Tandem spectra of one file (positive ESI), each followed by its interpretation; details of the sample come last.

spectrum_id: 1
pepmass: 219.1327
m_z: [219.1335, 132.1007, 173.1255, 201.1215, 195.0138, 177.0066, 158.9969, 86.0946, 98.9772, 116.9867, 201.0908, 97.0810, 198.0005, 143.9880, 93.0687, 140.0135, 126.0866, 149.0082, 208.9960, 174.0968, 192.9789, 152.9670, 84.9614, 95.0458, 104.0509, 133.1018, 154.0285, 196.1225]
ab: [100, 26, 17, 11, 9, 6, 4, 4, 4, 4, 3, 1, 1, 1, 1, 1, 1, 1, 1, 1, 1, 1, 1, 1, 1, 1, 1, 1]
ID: Ion formula C9H19N2O4+; adduct and structure open. This scan alone may not settle the call. Retention time: 1.3 min.

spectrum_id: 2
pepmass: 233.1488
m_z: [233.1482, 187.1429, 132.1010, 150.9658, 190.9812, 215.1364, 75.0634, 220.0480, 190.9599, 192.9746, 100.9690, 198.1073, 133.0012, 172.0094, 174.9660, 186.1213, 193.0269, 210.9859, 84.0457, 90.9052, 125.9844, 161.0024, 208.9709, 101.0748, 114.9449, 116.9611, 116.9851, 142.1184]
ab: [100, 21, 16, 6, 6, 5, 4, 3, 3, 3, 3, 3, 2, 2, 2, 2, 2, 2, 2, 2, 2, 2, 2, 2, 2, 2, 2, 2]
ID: Likely formula C10H20N2O4 ([M+H]+, ion C10H21N2O4+). Retention time: 1.4 min.

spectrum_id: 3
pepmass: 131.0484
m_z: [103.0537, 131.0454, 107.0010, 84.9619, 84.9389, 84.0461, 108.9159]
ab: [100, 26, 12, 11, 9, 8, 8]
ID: Likely formula C9H6O ([M+H]+, ion C9H7O+). Retention time: 1.1 min.
Chance of each structure for C9H8O2 [M+H-H2O]+: 18% Cinnamic acid, O=C(O)C=Cc1ccccc1; 82% something else

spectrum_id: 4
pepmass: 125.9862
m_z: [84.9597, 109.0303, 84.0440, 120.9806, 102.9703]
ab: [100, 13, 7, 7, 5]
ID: Reads as calcium adduct ion (CaC3H4NO2+). Retention time: 1.3 min.

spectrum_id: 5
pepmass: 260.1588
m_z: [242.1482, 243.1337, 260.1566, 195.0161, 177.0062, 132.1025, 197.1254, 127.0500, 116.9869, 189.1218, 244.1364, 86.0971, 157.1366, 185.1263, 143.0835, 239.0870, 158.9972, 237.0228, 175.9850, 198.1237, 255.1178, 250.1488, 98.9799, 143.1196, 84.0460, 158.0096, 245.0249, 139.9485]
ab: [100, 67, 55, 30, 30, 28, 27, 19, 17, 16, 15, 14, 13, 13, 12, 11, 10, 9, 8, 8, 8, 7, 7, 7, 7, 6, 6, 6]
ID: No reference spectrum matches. No confident formula. Mass differences fit H2O to 242.1482, C2H5NO2 to 185.1263. Fragments with one fitting formula: 132.1025 C6H14NO2+, 86.0971 C5H12N+. Retention time: 1.3 min.

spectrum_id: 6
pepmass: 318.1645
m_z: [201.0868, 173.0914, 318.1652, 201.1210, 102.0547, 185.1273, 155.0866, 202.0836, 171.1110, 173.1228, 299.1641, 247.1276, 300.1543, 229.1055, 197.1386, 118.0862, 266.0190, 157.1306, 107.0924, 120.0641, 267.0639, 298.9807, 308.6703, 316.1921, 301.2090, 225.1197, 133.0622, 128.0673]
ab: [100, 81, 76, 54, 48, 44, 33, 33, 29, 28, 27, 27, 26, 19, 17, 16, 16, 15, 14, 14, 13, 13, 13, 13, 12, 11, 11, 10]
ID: Tentative composition C13H24N3O6+. Retention time: 1.5 min.

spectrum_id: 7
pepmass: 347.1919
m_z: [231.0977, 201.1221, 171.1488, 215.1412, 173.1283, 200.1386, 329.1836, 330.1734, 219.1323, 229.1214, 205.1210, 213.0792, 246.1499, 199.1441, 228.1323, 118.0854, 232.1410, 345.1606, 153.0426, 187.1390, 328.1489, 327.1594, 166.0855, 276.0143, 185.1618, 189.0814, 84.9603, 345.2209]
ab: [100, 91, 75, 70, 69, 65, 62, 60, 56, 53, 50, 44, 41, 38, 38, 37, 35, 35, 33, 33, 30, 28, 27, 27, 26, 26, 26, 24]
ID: Likely formula C14H26N4O6 ([M+H]+, ion C14H27N4O6+). Likely class: Polypeptides. This scan alone may not settle the call. Retention time: 1.5 min.

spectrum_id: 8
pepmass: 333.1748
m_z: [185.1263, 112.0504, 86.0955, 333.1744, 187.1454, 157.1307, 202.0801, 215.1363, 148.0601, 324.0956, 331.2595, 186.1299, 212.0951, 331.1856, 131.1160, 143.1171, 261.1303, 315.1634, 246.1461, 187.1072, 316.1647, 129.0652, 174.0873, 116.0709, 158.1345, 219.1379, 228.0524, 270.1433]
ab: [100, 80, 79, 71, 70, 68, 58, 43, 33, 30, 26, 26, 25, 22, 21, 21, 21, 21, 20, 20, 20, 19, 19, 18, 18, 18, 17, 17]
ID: Tentative composition C13H25N4O6+. This scan alone may not settle the call. Retention time: 1.6 min.
Chance of each structure for C13H24N4O6 [M+H]+: 13% Ser-Asn-Ile, CCC(C)C(NC(=O)C(CC(N)=O)NC(=O)C(N)CO)C(=O)O; 12% Ser-Asn-Leu, CC(C)CC(NC(=O)C(CC(N)=O)NC(=O)C(N)CO)C(=O)O; 3% Asn-Ser-Ile, CCC(C)C(NC(=O)C(CO)NC(=O)C(N)CC(N)=O)C(=O)O; 3% Asn-Ser-Leu, CC(C)CC(NC(=O)C(CO)NC(=O)C(N)CC(N)=O)C(=O)O; 69% something else

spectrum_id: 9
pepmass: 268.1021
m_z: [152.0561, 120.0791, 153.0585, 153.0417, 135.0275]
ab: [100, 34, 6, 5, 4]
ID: Tentatively 2'-Deoxyguanosine, N=c1nc(O)c2ncn(C3CC(O)C(CO)O3)c2[nH]1 (C10H13N5O4, [M+H]+). Likely class: Purine nucleosides. Retention time: 1.3 min.
Chance of each structure for C10H13N5O4 [M+H]+: 59% 2'-Deoxyguanosine, N=c1nc(O)c2ncn(C3CC(O)C(CO)O3)c2[nH]1; 4% Nc1nc(=O)c2ncn(C3OC(CO)CC3O)c2[nH]1; 37% something else

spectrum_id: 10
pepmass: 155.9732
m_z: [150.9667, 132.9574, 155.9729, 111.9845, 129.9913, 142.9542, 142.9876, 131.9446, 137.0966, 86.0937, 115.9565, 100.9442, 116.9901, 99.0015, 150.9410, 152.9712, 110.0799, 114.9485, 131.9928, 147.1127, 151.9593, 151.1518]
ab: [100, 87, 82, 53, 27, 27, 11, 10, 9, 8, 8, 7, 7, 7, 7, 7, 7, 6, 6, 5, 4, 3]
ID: Reads as inorganic or metal-containing ion. Retention time: 1.3 min.

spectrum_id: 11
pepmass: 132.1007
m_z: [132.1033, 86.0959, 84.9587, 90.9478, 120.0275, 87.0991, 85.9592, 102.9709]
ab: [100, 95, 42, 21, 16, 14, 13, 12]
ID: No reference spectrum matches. No confident formula. Mass differences fit CH2O2 to 86.0959. Fragments with one fitting formula: 86.0959 C5H12N+. Retention time: 1.4 min.

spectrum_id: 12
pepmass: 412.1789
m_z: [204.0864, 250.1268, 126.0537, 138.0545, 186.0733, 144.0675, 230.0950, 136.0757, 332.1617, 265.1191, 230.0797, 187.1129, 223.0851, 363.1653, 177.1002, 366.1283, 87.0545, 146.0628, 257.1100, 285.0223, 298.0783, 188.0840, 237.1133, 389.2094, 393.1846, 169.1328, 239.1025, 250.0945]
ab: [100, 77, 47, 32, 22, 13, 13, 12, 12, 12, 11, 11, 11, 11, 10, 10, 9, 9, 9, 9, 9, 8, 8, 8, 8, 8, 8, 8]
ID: Likely formula C16H29NO11 ([M+H]+, ion C16H30NO11+). Likely class: Organooxygen compounds. Retention time: 1.6 min.
Chance of each structure for C16H29NO11 [M+H]+: 13% CCOC1OC(CO)C(O)C(OC2OC(CO)C(O)C(O)C2O)C1NC(C)=O (in silico); 8% CCOC1OC(CO)C(O)C(OC2OC(CO)C(O)C(O)C2NC(C)=O)C1O; 79% something else

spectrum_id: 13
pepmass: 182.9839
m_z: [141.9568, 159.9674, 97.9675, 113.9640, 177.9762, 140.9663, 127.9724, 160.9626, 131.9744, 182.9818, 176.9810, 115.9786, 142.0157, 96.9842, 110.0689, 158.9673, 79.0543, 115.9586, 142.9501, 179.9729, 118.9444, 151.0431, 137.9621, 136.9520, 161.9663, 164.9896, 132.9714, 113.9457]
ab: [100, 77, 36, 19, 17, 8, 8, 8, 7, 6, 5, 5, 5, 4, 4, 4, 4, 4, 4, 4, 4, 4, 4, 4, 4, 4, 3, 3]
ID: Reads as inorganic or metal-containing ion. Retention time: 1.5 min.

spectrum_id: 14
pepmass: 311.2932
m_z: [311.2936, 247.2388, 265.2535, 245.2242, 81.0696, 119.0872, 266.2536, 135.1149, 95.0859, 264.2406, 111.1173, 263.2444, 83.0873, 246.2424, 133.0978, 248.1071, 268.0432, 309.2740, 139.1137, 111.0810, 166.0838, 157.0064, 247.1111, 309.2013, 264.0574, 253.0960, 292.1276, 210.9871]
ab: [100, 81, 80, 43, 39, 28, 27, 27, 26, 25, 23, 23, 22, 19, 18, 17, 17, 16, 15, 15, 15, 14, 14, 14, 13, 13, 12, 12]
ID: Ion formula C20H39O2+; adduct and structure open. Much of the strong signal is not assigned to this ion. Retention time: 1.2 min.

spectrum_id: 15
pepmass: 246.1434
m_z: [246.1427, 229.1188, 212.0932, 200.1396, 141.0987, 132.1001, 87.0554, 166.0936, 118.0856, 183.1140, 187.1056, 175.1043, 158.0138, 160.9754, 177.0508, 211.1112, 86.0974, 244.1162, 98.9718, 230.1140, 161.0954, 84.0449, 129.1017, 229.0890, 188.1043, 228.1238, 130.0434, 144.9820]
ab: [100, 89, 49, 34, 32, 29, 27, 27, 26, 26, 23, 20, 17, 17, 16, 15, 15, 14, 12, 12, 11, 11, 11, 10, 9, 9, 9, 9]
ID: Tentatively Asparaginyl-Isoleucine, CCC(C)C(NC(=O)C(N)CC(N)=O)C(=O)O or a related isomer (C10H19N3O4, [M+H]+). Likely class: Carboxylic acids and derivatives. Retention time: 1.2 min.
Chance of each structure for C10H19N3O4 [M+H]+: 43% Asparaginyl-Isoleucine, CCC(C)C(NC(=O)C(N)CC(N)=O)C(=O)O; 5% Asn-Leu, CC(C)CC(NC(=O)C(N)CC(N)=O)C(=O)O; 52% something else

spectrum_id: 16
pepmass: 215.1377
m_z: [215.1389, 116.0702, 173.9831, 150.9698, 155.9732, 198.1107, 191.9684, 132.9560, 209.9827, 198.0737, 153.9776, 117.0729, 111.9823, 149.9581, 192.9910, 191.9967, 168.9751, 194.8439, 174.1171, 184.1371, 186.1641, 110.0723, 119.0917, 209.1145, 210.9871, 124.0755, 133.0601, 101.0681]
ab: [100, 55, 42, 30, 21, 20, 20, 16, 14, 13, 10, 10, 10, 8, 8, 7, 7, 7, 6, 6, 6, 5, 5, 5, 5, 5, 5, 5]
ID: Tentative composition C10H19N2O3+. This scan alone may not settle the call. Retention time: 1.5 min.

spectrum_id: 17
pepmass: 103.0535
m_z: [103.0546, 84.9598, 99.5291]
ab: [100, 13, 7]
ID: Ion formula C8H7+; adduct and structure open. May be an in-source fragment. Retention time: 1.2 min.

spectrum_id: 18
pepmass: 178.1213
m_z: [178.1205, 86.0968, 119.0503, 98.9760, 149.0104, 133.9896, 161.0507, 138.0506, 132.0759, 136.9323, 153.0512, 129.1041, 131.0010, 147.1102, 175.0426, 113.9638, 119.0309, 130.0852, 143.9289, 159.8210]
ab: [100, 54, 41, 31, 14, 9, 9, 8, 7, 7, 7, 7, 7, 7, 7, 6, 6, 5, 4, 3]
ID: Tentative composition C11H16NO+. Retention time: 1.6 min.

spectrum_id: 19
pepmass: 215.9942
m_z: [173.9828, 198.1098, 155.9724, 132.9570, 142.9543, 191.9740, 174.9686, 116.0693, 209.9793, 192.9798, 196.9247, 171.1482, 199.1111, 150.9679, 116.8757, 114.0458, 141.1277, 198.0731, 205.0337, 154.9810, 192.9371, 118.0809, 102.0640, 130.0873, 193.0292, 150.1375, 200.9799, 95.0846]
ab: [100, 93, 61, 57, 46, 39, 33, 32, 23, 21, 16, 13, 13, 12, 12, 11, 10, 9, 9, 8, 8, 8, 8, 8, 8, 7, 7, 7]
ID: Reads as inorganic or metal-containing ion. This scan alone may not settle the call. Retention time: 1.2 min.

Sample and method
Sample origin: Mus musculus
Acquired on: maXis
Study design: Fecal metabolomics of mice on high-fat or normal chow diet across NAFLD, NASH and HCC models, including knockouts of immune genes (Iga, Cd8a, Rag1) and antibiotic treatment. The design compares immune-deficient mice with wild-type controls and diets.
Sample metadata: antibiotics: none; extract: ethanol-water (9:1); genotype: wild type; strain: C57Bl/6; time: 6 months; method: reverse phase C18, ESI positive, maXis Impact HD; health: obese only; treatment: high-fat diet; material: feces
Project: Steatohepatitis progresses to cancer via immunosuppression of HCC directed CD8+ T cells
